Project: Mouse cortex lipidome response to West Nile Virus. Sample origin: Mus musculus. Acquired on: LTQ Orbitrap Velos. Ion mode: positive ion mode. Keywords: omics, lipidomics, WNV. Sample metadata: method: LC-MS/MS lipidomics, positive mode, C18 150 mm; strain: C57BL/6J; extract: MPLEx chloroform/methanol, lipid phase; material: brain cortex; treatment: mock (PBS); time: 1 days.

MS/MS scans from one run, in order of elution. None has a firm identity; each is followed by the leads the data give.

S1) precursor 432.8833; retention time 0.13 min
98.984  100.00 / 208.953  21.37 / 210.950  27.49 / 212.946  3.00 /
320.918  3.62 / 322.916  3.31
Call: Likely inorganic or metal-containing ion.

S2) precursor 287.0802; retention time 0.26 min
177.070  100.00 = C6H13N2O2S+ (C4H2N2O2 lost) / 187.029  4.48 = C5H7N4O2S+ (C5H8O2 lost) / 213.037  2.04 / 224.933  5.09 /
241.865  16.78 / 242.928  7.19 / 243.897  3.07 / 269.084  9.39 /
270.144  3.78
Call: Tentative composition C10H15N4O4S+. This scan alone may not settle the call.

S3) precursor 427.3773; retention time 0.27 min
96.971  2.91 / 98.882  2.66 / 101.060  64.45 = C5H9O2+ / 111.044  100.00 = C6H7O2+ /
128.031  2.75 / 129.054  55.08 = C6H9O3+ / 141.163  2.55 / 141.889  2.97 /
147.066  5.04 = C6H11O4+ / 164.920  13.77 / 185.108  2.69 / 190.989  2.98 /
218.256  2.58 / 236.104  2.61 / 260.918  3.12 / 306.852  5.72 /
320.119  2.61 / 324.847  2.82
Call: Ion C26H51O4+, likely [M+H]+ of C26H50O4; structure open.
Candidates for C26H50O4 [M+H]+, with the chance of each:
0.21 bis(8-methylnonyl) hexanedioate, CC(C)CCCCCCCOC(=O)CCCCC(=O)OCCCCCCCC(C)C
0.08 didecyl hexanedioate, CCCCCCCCCCOC(=O)CCCCC(=O)OCCCCCCCCCC
0.03 bis(5-methyl-2-propan-2-ylhexyl) hexanedioate, CC(C)CCC(COC(=O)CCCCC(=O)OCC(CCC(C)C)C(C)C)C(C)C
0.68 not listed

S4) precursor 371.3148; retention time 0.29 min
101.060  41.38 = C5H9O2+ / 111.044  100.00 = C6H7O2+ / 129.054  90.82 = C6H9O3+ / 147.064  22.35 = C6H11O4+ /
179.223  5.88 / 184.815  4.79 / 195.034  16.44 / 254.942  5.66 /
268.264  7.66 / 285.009  21.50 / 355.065  11.08
Call: Ion C22H43O4+, likely [M+H]+ of C22H42O4; structure open. Class: Fatty Acyls.
Candidates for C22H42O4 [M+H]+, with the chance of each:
0.30 Di(2-ethylhexyl) adipate, CCCCC(CC)COC(=O)CCCCC(=O)OCC(CC)CCCC
0.07 Dioctyl adipate, CCCCCCCCOC(=O)CCCCC(=O)OCCCCCCCC
0.63 not listed

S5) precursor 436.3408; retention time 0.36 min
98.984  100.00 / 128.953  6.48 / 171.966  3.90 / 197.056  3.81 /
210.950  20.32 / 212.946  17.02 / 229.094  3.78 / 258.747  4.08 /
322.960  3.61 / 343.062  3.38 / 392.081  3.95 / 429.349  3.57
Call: Tentative composition C26H46NO4+. This scan alone may not settle the call. Much of the strong signal is not assigned to this ion.

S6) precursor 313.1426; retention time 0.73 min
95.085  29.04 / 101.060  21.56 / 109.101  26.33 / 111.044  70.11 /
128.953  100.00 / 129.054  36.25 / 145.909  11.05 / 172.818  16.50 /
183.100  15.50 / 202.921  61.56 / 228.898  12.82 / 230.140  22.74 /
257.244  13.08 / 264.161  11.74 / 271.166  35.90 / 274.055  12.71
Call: Tentative composition C19H21O4+. This scan alone may not settle the call.

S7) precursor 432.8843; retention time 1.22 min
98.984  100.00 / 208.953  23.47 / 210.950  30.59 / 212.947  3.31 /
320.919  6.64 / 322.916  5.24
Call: Likely inorganic or metal-containing ion.

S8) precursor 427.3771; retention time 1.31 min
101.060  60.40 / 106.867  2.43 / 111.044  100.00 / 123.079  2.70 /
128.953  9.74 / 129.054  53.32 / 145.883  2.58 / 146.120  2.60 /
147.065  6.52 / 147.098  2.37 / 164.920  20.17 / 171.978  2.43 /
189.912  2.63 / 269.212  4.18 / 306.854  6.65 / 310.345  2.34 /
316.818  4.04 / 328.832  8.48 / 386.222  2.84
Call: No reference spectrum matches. Formula candidates: C26H51O4+, score 0.86. If right, neutral C26H50O4, [M+H]+. Assuming C26H51O4+: main product ions: 147.065 C6H11O4+, 129.054 C6H9O3+, 111.044 C6H7O2+, 101.060 C5H9O2+.

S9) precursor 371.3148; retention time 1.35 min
101.059  56.64 = C5H9O2+ / 111.044  100.00 = C6H7O2+ / 128.953  42.07 / 129.054  77.98 = C6H9O3+ /
147.065  14.29 = C6H11O4+ / 195.036  7.56 / 214.136  5.51 / 259.875  4.89 /
277.847  5.34 / 285.009  11.61 / 286.836  8.76
Call: Tentatively Di(2-ethylhexyl) adipate, CCCCC(CC)COC(=O)CCCCC(=O)OCC(CC)CCCC (C22H42O4, [M+H]+). This scan alone may not settle the call.
Candidates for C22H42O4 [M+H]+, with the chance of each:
0.51 Di(2-ethylhexyl) adipate, CCCCC(CC)COC(=O)CCCCC(=O)OCC(CC)CCCC
0.09 Dioctyl adipate, CCCCCCCCOC(=O)CCCCC(=O)OCCCCCCCC
0.40 not listed

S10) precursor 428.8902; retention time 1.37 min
98.984  100.00 / 128.953  2.73 / 149.045  5.30 / 208.952  49.44 = C3H8Cl2O4P+ /
318.922  7.49 / 341.016  8.18 / 359.027  13.27
Call: Likely Tris(1,3-dichloro-2-propyl) phosphate, O=P(OC(CCl)CCl)(OC(CCl)CCl)OC(CCl)CCl or a close isomer (C9H15Cl6O4P, [M+H]+). Class: Organic phosphoric acids and derivatives.
Candidates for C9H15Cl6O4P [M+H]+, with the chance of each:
0.40 Tris(1,3-dichloro-2-propyl) phosphate, O=P(OC(CCl)CCl)(OC(CCl)CCl)OC(CCl)CCl
0.60 not listed

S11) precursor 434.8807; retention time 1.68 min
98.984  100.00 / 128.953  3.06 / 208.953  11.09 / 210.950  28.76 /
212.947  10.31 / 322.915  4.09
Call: Likely inorganic or metal-containing ion.

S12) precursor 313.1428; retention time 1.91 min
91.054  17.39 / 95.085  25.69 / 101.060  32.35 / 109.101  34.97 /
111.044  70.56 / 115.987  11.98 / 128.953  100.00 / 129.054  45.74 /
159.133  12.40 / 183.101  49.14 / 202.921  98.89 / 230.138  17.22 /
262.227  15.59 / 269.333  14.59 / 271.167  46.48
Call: Tentative composition C19H21O4+. This scan alone may not settle the call.

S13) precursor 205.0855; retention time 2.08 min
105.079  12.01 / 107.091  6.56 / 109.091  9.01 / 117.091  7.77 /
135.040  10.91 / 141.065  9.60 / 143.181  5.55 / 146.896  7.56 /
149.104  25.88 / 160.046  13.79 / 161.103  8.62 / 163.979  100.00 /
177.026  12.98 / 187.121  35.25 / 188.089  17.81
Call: Tentative composition C12H13O3+. This scan alone may not settle the call. Much of the strong signal is not assigned to this ion.

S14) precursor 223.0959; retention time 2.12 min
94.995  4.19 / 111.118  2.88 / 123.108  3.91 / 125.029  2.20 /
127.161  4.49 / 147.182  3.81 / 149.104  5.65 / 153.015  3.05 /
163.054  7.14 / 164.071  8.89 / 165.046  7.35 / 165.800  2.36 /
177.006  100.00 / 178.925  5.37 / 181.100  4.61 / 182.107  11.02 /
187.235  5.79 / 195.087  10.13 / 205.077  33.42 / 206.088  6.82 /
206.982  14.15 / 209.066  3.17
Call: Tentative composition C12H15O4+. This ion alone may not settle the call. Much of the strong signal is not assigned to this ion.

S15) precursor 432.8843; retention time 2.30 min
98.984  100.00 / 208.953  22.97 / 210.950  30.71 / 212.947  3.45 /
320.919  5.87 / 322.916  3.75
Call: Likely inorganic or metal-containing ion.

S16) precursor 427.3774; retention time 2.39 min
101.060  51.42 = C5H9O2+ / 111.044  100.00 = C6H7O2+ / 128.953  7.01 / 129.054  56.79 = C6H9O3+ /
147.065  6.46 = C6H11O4+ / 164.920  18.33 / 233.768  2.50 / 269.209  4.17 /
286.834  2.88 / 306.851  7.85 / 316.817  3.86 / 328.834  7.87 /
345.830  2.44 / 401.757  2.28 / 424.854  2.29
Call: Ion C26H51O4+, likely [M+H]+ of C26H50O4; structure open. Class: Fatty Acyls.
Candidates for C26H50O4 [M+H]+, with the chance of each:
0.21 bis(8-methylnonyl) hexanedioate, CC(C)CCCCCCCOC(=O)CCCCC(=O)OCCCCCCCC(C)C
0.08 didecyl hexanedioate, CCCCCCCCCCOC(=O)CCCCC(=O)OCCCCCCCCCC
0.03 bis(5-methyl-2-propan-2-ylhexyl) hexanedioate, CC(C)CCC(COC(=O)CCCCC(=O)OCC(CCC(C)C)C(C)C)C(C)C
0.68 not listed

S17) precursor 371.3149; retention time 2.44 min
91.063  4.80 / 101.059  60.74 = C5H9O2+ / 106.984  4.61 / 111.044  100.00 = C6H7O2+ /
112.086  6.30 / 128.953  50.83 / 129.054  69.09 = C6H9O3+ / 129.118  5.80 /
139.816  5.37 / 147.064  8.47 / 154.846  4.56 / 215.756  5.78 /
252.758  4.60 / 260.191  4.66 / 260.714  5.42 / 260.879  6.23 /
268.262  8.53 / 285.011  12.85 / 286.838  7.08 / 286.867  5.21 /
340.177  6.45 / 353.099  4.90
Call: Tentatively Di(2-ethylhexyl) adipate, CCCCC(CC)COC(=O)CCCCC(=O)OCC(CC)CCCC (C22H42O4, [M+H]+). This scan alone may not settle the call.
Candidates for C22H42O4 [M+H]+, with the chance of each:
0.55 Di(2-ethylhexyl) adipate, CCCCC(CC)COC(=O)CCCCC(=O)OCC(CC)CCCC
0.03 Dioctyl adipate, CCCCCCCCOC(=O)CCCCC(=O)OCCCCCCCC
0.42 not listed

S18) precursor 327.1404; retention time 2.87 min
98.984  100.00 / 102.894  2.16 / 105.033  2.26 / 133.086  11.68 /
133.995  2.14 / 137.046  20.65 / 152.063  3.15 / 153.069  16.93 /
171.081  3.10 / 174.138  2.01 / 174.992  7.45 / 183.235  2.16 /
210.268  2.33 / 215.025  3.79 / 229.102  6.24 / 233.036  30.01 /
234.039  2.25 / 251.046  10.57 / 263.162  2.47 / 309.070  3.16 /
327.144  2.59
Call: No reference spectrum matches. No formula scored well. Small ions: 137.046 C5H5N4O+, 133.086 C6H13O3+.

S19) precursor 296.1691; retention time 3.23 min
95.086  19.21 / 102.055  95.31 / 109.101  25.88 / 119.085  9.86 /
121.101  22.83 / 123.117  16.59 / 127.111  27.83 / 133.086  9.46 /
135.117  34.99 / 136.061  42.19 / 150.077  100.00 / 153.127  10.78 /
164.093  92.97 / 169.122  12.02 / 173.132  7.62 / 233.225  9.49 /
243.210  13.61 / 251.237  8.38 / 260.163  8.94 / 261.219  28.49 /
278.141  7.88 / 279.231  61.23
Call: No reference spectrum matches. No formula scored well. Small ions: 173.132 C13H17+, 169.122 C10H17O2+, 135.117 C10H15+, 123.117 C9H15+, 121.101 C9H13+, 109.101 C8H13+, 102.055 C4H8NO2+, 95.086 C7H11+.

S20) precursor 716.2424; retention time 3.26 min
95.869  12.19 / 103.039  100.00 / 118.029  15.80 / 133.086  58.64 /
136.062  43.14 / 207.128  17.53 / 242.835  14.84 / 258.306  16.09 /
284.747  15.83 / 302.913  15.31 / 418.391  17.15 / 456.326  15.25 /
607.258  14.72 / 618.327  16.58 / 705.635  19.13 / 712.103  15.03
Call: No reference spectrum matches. No formula scored well. Small ions: 133.086 C6H13O3+, 103.039 C4H7O3+. Possible markers: 133.086 (polyethylene glycol unit).

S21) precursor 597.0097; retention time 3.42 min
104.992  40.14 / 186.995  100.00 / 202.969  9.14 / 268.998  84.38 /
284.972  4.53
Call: Likely salt cluster ion: C14H21O14Na8+.

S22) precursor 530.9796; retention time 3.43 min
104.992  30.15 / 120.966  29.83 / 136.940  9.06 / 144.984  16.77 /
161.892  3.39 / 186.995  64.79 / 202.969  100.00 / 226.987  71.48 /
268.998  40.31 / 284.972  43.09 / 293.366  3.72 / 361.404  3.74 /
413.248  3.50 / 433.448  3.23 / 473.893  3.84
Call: Likely inorganic or metal-containing ion.
